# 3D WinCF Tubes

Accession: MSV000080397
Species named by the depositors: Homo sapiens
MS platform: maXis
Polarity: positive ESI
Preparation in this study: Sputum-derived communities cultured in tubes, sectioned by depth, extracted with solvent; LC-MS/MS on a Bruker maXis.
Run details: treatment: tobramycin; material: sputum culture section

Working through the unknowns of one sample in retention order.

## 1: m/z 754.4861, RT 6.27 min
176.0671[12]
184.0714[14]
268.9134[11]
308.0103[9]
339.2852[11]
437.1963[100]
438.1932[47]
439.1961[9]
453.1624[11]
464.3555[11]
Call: No annotation.

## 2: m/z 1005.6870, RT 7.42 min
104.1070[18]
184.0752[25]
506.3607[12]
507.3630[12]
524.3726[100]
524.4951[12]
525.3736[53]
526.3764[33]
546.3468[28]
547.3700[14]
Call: Small ions: 104.1070 C5H14NO+.

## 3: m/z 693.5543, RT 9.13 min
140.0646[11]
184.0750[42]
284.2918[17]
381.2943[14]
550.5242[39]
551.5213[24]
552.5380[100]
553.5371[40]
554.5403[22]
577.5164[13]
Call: Candidate ion formulas, none certain: C37H78N2O7P+ 0.08. Neutral losses: C2H8NO4P to 552.5380.

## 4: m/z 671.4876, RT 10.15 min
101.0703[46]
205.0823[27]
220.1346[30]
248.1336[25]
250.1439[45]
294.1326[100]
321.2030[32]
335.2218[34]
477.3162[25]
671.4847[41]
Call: Small ions: 101.0703 C4H9N2O+.

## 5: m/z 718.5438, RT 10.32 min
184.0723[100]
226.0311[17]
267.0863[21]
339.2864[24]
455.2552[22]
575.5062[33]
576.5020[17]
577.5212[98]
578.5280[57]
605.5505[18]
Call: Tentative composition C39H77NO8P+. A better scan would help confirm this. (p = 0.88)

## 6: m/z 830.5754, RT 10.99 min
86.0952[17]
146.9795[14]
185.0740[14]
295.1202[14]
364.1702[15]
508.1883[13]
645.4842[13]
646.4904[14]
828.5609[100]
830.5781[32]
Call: Small ions: 86.0952 C5H12N+.

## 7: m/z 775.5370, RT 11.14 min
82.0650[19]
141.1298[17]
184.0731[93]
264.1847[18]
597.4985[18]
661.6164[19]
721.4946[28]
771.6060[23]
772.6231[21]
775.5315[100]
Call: Small ions: 82.0650 C5H8N+.

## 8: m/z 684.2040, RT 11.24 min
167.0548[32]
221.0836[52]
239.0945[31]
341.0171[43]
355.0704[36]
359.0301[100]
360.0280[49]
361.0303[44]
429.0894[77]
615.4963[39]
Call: Likely siloxane background ion. A better scan would help confirm this. (p = 0.93)

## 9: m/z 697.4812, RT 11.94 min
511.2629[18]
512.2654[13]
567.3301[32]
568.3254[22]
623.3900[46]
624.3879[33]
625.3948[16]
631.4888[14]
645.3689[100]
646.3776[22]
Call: Tentative composition C37H71NaO8P+. Another ion of the same compound would help confirm this. Some main peaks are unassigned, so the spectrum may be mixed.

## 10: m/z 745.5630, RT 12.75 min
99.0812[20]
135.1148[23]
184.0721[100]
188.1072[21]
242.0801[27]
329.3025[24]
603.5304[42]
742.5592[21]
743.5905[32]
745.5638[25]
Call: Small ions: 99.0812 C6H11O+.

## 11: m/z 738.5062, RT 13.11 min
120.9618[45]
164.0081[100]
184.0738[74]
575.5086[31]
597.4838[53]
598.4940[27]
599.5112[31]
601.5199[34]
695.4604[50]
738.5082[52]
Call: Tentative composition C39H74NNaO8P+. Another ion of the same compound would help confirm this. (p = 0.88)

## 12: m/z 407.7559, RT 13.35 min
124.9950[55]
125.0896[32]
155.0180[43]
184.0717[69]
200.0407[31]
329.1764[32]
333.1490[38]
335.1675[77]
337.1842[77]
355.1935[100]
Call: Not annotated.
